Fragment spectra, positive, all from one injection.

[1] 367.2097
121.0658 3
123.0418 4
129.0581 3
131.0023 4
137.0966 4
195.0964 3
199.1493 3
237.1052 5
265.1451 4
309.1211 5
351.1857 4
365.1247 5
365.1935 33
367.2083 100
Ion formula probably C18H32NaO6+. Retention 4.3 min.

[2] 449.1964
105.0704 10 C8H9+
107.0500 22 C7H7O+
110.0714 8
133.0654 100 C9H9O+
134.0687 14
136.0627 63
145.0659 30 C10H9O+
146.0679 7
147.0807 9 C10H11O+
171.0810 24 C12H11O+
265.1236 10 C18H17O2+ (loss of C9H12O4)
275.1078 9 C19H15O2+ (loss of C8H14O4)
301.1261 8
446.2770 10
Likely formula C27H28O6 ([M+H]+, ion C27H29O6+). Retention 4.4 min.

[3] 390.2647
101.0601 2 C5H9O2+
107.0508 2
123.0826 2
157.0967 2
160.1137 2
207.1427 2
244.2089 3
270.1873 2 C18H24NO+ (loss of C5H12O3)
272.2023 34 C18H26NO+ (loss of C5H10O3)
273.2084 4
274.2102 2
290.2116 18 C18H28NO2+ (loss of C5H8O2)
291.2133 5
390.2651 100 C23H36NO4+ precursor
Likely formula C23H35NO4 ([M+H]+, ion C23H36NO4+). Retention 4.5 min.

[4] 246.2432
70.0659 3 C4H8N+ (loss of C10H24O2)
84.9611 2
88.0770 8
91.0551 2
102.0912 4 C5H12NO+ (loss of C9H20O)
106.0875 12 C4H12NO2+ (loss of C10H20)
124.0864 3
139.0094 2
172.1125 2
184.2083 2
202.2160 2 C12H28NO+ (loss of C2H4O)
228.2339 22 C14H30NO+ (loss of H2O)
244.2057 8
246.2435 100 C14H32NO2+ precursor
Ion formula C14H32NO2+; adduct and structure open. This scan alone may not settle the call. Retention 4.5 min.
Candidates, with the chance of each: 2-[decyl(2-hydroxyethyl)amino]ethanol, CCCCCCCCCCN(CCO)CCO as [M+H]+, p=0.39; Myristic acid, CCCCCCCCCCCCCC(=O)O as [M+NH4]+, p=0.11; something else, p=0.50

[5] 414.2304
86.0076 14
131.0169 13 C5H7O2S+
132.0127 100 C4H6NO2S+
133.0152 11
135.1182 15 C10H15+
209.0820 19 C11H13O4+
228.1059 12 C11H18NO2S+ (loss of C10H18O3)
238.1804 13 C14H24NO2+ (loss of C7H12O3S)
296.1674 36
324.1666 14
342.1724 91 C17H28NO4S+ (loss of C4H8O)
343.1761 13
380.2587 17
414.2247 10
Ion formula probably C21H36NO5S+. Retention 4.6 min.

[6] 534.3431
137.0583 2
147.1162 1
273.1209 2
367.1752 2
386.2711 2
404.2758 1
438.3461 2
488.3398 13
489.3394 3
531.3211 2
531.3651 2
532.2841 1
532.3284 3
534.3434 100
Losses from the precursor: CH2O2 to 488.3398. Formula: undetermined. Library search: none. Retention 4.7 min.

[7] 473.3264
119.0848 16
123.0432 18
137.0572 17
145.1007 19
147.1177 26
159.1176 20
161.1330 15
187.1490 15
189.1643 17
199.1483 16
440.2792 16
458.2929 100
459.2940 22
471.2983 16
Ion formula probably C29H45O5+. This scan alone may not settle the call. Some main peaks are unassigned, so the spectrum may be mixed. Retention 4.7 min.

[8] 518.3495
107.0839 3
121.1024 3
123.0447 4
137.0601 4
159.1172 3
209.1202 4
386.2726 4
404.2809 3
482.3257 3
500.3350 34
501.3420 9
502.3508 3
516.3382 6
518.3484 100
Ion formula probably C30H48NO6+. Retention 5.1 min.

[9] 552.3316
137.0605 2 C8H9O2+
197.0766 2
237.1080 2
237.1546 2
267.1249 2 C14H19O5+
386.2737 4
516.3167 4
534.3215 34 C33H44NO5+ (loss of H2O)
535.3262 16
536.3453 2
549.3247 2
550.3409 2
550.4142 2
552.3325 100 C33H46NO6+ precursor
Ion formula probably C33H46NO6+. This scan alone may not settle the call. Retention 5.1 min.

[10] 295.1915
91.0538 7 C7H7+
95.0844 7
97.0670 6
107.0869 6 C8H11+ (loss of C9H16O4)
109.0654 14 C7H9O+ (loss of C10H18O3)
119.0890 6
131.0858 9 C10H11+ (loss of C7H16O4)
133.1022 6 C10H13+ (loss of C7H14O4)
137.0601 100 C8H9O2+ (loss of C9H18O2)
138.0615 9
147.1167 11 C11H15+ (loss of C6H12O4)
157.1034 7
161.0960 7 C11H13O+ (loss of C6H14O3)
181.0868 6 C10H13O3+ (loss of C7H14O)
Likely formula C17H26O4 ([M+H]+, ion C17H27O4+). Retention 5.2 min.

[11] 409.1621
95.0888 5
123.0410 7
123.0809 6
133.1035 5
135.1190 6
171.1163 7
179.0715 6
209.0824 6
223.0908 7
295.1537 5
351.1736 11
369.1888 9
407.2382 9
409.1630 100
Ion formula probably C22H26NaO6+. This scan alone may not settle the call. Retention 5.3 min.

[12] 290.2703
74.0626 6
88.0780 16
93.0740 8
105.0695 6 C8H9+ (loss of C8H27NO3)
118.0866 9 C5H12NO2+ (loss of C11H24O)
123.0806 6 C8H11O+ (loss of C8H25NO2)
131.0856 7
133.1000 9
135.0824 7
149.0969 7
157.0172 9
242.2484 100 C15H32NO+ (loss of CH4O2)
243.2541 10
290.2694 43 C16H36NO3+ precursor
Likely formula C16H35NO3 ([M+H]+, ion C16H36NO3+). Retention 5.3 min.
Candidates for C16H35NO3 [M+H]+, with the chance of each: N,N-bis(2-hydroxyethyl)dodecan-1-amine oxide, CCCCCCCCCCCC[N+]([O-])(CCO)CCO, p=0.46; something else, p=0.54

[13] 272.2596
86.0608 6 C4H8NO+ (loss of C12H26O)
93.0656 4
100.0755 20 C5H10NO+ (loss of C11H24O)
104.0724 4
106.0869 5 C4H12NO2+ (loss of C12H22)
107.0842 7
135.1167 5 C10H15+ (loss of C6H19NO2)
139.0069 4
145.0630 4
197.0789 4
254.2492 100 C16H32NO+ (loss of H2O)
255.2510 26
256.2647 7
272.2598 15 C16H34NO2+ precursor
Ion formula C16H34NO2+; adduct and structure open. This scan alone may not settle the call. Retention 5.3 min.

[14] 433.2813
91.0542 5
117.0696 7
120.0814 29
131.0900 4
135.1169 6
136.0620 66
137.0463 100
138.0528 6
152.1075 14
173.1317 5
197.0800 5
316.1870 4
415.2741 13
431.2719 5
Fragments with one fitting formula: 135.1169 C10H15+, 120.0814 C8H10N+, 117.0696 C9H9+. Formula: undetermined. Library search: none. Retention 5.4 min.

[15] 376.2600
125.0716 3 C6H9N2O+
208.1457 5 C11H18N3O+ (loss of C10H16O2)
209.1293 17 C11H17N2O2+ (loss of C10H17NO)
210.1313 3
218.1298 8 C12H16N3O+ (loss of C9H18O2)
219.1157 2
275.1760 10 C16H23N2O2+ (*c1cc(NC(=O)C(C)(C)C)cc(NC(=O)C(C)(C)C)c1)
292.2019 28 C16H26N3O2+ (*Nc1cc(NC(=O)C(C)(C)C)cc(NC(=O)C(C)(C)C)c1)
293.1876 16 C16H25N2O3+ (loss of C5H9N)
294.1903 3
302.1869 34 C17H24N3O2+ (loss of C4H10O)
303.1897 6
358.2491 3 C21H32N3O2+ (loss of H2O)
376.2598 100 C21H34N3O3+ precursor
Likely CC(C)(C)C(=O)Nc1cc(NC(=O)C(C)(C)C)cc(NC(=O)C(C)(C)C)c1 (C21H33N3O3, [M+H]+). Retention 5.5 min.
Candidates for C21H33N3O3 [M+H]+, with the chance of each: CC(C)(C)C(=O)Nc1cc(NC(=O)C(C)(C)C)cc(NC(=O)C(C)(C)C)c1, p=0.71; something else, p=0.29

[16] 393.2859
209.1302 4 C11H17N2O2+ (loss of C10H20N2O)
218.1326 2
251.0879 1
274.1923 1
292.2032 11 C16H26N3O2+ (loss of C5H11NO)
293.1865 6 C16H25N2O3+ (loss of C5H12N2)
294.1924 2
302.1866 12
303.1854 2
353.1932 2
358.2447 2
376.2594 100 C21H34N3O3+ (loss of NH3)
377.2638 23
378.2612 3
Tentatively CC(C)(C)C(=O)Nc1cc(NC(=O)C(C)(C)C)cc(NC(=O)C(C)(C)C)c1 (C21H33N3O3, [M+NH4]+). Retention 5.5 min.
Candidates for C21H33N3O3 [M+NH4]+, with the chance of each: CC(C)(C)C(=O)Nc1cc(NC(=O)C(C)(C)C)cc(NC(=O)C(C)(C)C)c1, p=0.67; N-[3,5-bis(2-methylbutanoylamino)phenyl]-2-methylbutanamide, CCC(C)C(=O)Nc1cc(NC(=O)C(C)CC)cc(NC(=O)C(C)CC)c1, p=0.05; something else, p=0.28

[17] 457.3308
109.0999 17
119.0871 17
133.1010 24 C10H13+
135.1168 12 C10H15+
147.1182 12 C11H15+
149.1322 14 C11H17+
159.1161 11
161.1324 12 C12H17+
173.1329 13 C13H17+
175.1490 14 C13H19+
187.1482 19 C14H19+
189.1662 27
283.2276 16 C17H31O3+ (loss of C12H14O)
457.3295 100 C29H45O4+ precursor
Ion formula C29H45O4+; adduct and structure open. Retention 5.8 min.

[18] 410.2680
137.0956 7 C9H13O+
155.0105 6 C3H8O5P+
171.1140 6
201.1648 11 C15H21+
209.0795 7
235.1322 6
238.2534 100 C16H32N+ (loss of C3H9O6P)
239.2543 12
256.2632 22 C16H34NO+ (loss of C3H7O5P)
336.2273 6
349.2302 7
351.1775 12
352.1807 6
410.2646 8 C19H41NO6P+ precursor
Probably LPE O-14:1, C19H40NO6P, as [M+H]+. This scan alone may not settle the call. Retention 5.9 min.

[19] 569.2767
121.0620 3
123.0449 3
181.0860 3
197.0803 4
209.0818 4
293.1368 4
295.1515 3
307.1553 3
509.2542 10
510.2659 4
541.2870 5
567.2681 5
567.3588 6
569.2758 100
Ion formula probably C33H37N4O5+. Retention 6.0 min.

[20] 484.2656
116.0712 9 C5H10NO2+
123.0431 19
137.0509 9
147.1191 17
155.0107 10 C3H8O5P+
165.0557 13 C9H9O3+
173.0216 11 C3H10O6P+
223.0950 11
237.1099 13
299.2587 100 C18H35O3+ (loss of C3H8NO6P)
300.2618 16
312.2569 24
481.3289 12
482.3340 13
Ion formula probably C21H43NO9P+. Class: Glycerophospholipids. This scan alone may not settle the call. Retention 6.0 min.

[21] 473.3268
95.0864 6 C7H11+
121.1015 6 C9H13+
135.1167 8 C10H15+
147.1180 9 C11H15+
161.1329 8 C12H17+
173.1330 9 C13H17+
177.1635 100 C13H21+
178.1663 20
187.1469 10
189.1648 8 C14H21+
203.1812 7 C15H23+
219.1364 14
233.1541 7 C15H21O2+
409.3115 8 C28H41O2+ (loss of CH2O2 + H2O)
Ion formula probably C29H45O5+. Retention 6.1 min.

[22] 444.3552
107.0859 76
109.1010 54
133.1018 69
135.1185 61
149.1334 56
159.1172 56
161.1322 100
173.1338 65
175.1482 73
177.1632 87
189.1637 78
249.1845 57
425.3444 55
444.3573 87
Fragments with one fitting formula: 173.1338 C13H17+, 159.1172 C12H15+, 149.1334 C11H17+, 133.1018 C10H13+, 109.1010 C8H13+, 107.0859 C8H11+. Formula: undetermined. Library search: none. Retention 6.5 min.

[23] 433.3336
95.0868 10 C7H11+
133.0988 9
147.1169 25 C11H15+
161.1340 8 C12H17+
187.1490 9 C14H19+
199.1473 17
213.1658 16 C16H21+
215.1802 13 C16H23+
227.1823 16
255.2104 15 C19H27+ (loss of C8H18O4)
303.2341 9 C20H31O2+ (loss of C7H14O2)
397.3107 100 C27H41O2+ (loss of 2 H2O)
398.3143 34
415.3235 16 C27H43O3+ (loss of H2O)
Likely trihydroxycholestanoic acid, CC(CCCC(C)C1CCC2C3C(O)CC4CC(O)CCC4(C)C3CC(O)C12C)C(=O)O or a close isomer (C27H46O5, [M+H-H2O]+). Retention 6.5 min.
Candidates, with the chance of each: trihydroxycholestanoic acid, CC(CCCC(C)C1CCC2C3C(O)CC4CC(O)CCC4(C)C3CC(O)C12C)C(=O)O as [M+H-H2O]+, p=0.13; 3beta,7alpha-Dihydroxy-5-cholestenoate, CC(CCCC(C)C1CCC2C3C(O)C=C4CC(O)CCC4(C)C3CCC12C)C(=O)O as [M+H]+, p=0.04; 3beta,4beta-dihydroxycholest-5-en-26-oate, CC(CCCC(C)C1CCC2C3CC=C4C(O)C(O)CCC4(C)C3CCC12C)C(=O)O as [M+H]+, p=0.04; something else, p=0.79

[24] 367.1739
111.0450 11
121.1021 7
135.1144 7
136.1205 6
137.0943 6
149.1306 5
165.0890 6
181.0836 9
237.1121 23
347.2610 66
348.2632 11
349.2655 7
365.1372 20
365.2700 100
Fragments with one fitting formula: 121.1021 C9H13+, 111.0450 C6H7O2+. Formula: undetermined. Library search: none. Retention 6.6 min.

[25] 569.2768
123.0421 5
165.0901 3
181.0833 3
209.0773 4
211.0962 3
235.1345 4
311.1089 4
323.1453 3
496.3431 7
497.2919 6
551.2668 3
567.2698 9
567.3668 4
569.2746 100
Losses from the precursor: H2O to 551.2668. Formula: undetermined. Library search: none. Retention 6.7 min.

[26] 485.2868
98.9852 7 H4O4P+
109.1011 8 C8H13+
123.0419 9
155.0107 10 C3H8O5P+
209.0794 12
229.1990 9
237.1132 8
241.1985 5
247.2041 7
313.2746 100 C19H37O3+ (loss of C3H9O6P)
314.2798 20
419.1789 8
437.1849 6
483.3500 8
Probably LPG 16:0, C22H45O9P, as [M+H]+. Retention 6.7 min.

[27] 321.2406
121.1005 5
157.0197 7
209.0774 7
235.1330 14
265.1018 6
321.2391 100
Ion formula probably C18H34NaO3+. This scan alone may not settle the call. Retention 7.2 min.

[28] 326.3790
77.0071 2
95.0511 1
119.0869 1
121.0662 1
121.1035 1
161.1355 1
179.0694 1
184.2083 2
186.2219 25 C12H28N+ (loss of C10H20)
187.2263 4
237.1114 1
255.1231 1
267.1226 2
326.3790 100 C22H48N+ precursor
Tentatively Didecyl-dimethylammonium, CCCCCCCCCC[N+](C)(C)CCCCCCCCCC or a related isomer (C22H48N, [M]+). This scan alone may not settle the call. Retention 7.3 min.
Candidates for C22H48N [M]+, with the chance of each: Didecyl-dimethylammonium, CCCCCCCCCC[N+](C)(C)CCCCCCCCCC, p=0.67; something else, p=0.33

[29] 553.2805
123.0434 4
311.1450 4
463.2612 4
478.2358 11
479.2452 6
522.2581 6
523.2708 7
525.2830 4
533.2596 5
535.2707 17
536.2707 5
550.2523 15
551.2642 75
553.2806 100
Ion formula probably C30H42NaO8+. This scan alone may not settle the call. Retention 7.7 min.

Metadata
Sample origin: Rhinoceros unicornis
Instrument: maXis
Study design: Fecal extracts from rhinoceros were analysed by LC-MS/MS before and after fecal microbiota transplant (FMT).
Run details: method: maXis C18 UHPLC positive; extract: methanol; material: feces
Data set: SD Zoo - Rhino FMT - Maxis
